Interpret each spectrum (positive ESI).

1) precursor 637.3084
83.0521 : 50
139.1545 : 36
147.1165 : 65 C11H15+
149.9881 : 44
179.7905 : 36
289.2604 : 46
337.0251 : 255
338.0312 : 51
393.0886 : 134 C15H23O8P2+
394.0859 : 39
469.1176 : 51 C21H27O8P2+
525.1791 : 102 C25H35O8P2+
526.1870 : 39
581.2422 : 859 C29H43O8P2+
582.2432 : 250
583.2446 : 41
634.3821 : 37
637.3048 : 999 C33H51O8P2+ (precursor)
Tentative composition C33H51O8P2+. tR 632 s.
Possible structures for C33H50O8P2 [M+H]+ (probability): CC(C)(C)c1ccc(OP2(=O)OCC3(CO2)COP(=O)(Oc2ccc(C(C)(C)C)cc2C(C)(C)C)OC3)c(C(C)(C)C)c1 29%; none of these 71%

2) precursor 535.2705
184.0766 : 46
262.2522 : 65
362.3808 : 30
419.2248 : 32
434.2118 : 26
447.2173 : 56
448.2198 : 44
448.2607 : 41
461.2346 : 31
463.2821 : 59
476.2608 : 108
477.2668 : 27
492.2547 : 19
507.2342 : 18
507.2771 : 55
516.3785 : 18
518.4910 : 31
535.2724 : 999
Losses from the precursor: CO to 507.2771. No confident formula. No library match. tR 633 s.

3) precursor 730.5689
144.0669 : 37
184.0750 : 999
185.0818 : 37
186.0782 : 71
204.0880 : 58
264.2699 : 37
339.2903 : 226 C21H39O3+
340.2886 : 32
390.2795 : 67
407.1593 : 34
587.5372 : 40
589.5549 : 36
685.4382 : 37
686.4434 : 115
687.4390 : 55
728.4777 : 32
728.5602 : 95
730.5728 : 111 C41H81NO7P+ (precursor)
Tentative composition C41H81NO7P+. tR 715 s.

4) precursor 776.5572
86.0976 : 191 C5H12N+
146.9825 : 867
184.0745 : 999 C5H15NO4P+
385.2745 : 316
386.2806 : 115
392.2935 : 133
575.5032 : 308 C37H67O4+
576.5051 : 89
577.5244 : 93
597.4854 : 674
598.4900 : 196
599.4988 : 103
721.4789 : 739
722.4777 : 152
723.4918 : 79
773.6220 : 73
774.5988 : 128
776.5579 : 326 C45H79NO7P+ (precursor)
Tentative composition C45H79NO7P+. tR 790 s.

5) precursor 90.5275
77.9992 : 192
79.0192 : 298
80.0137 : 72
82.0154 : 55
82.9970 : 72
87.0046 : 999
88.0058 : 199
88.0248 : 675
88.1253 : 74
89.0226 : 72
No confident formula. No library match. tR 803 s.

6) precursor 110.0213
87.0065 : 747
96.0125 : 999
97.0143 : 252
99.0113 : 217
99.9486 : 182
Probably not a sample metabolite as such: magnesium adduct ion, MgC2H4N3O+. A better scan would help confirm this. tR 894 s.

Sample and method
Species: Mus musculus
Mass spectrometer: Bruker impact HD (Q-TOF)
Preparation in this study: Untargeted LC-MS/MS on a Bruker impact HD Q-TOF of extracts from maternal and fetal tissues, serum, urine, feces and cecal content.
Sample: time: embryonic day 17.5; material: colon
Dataset: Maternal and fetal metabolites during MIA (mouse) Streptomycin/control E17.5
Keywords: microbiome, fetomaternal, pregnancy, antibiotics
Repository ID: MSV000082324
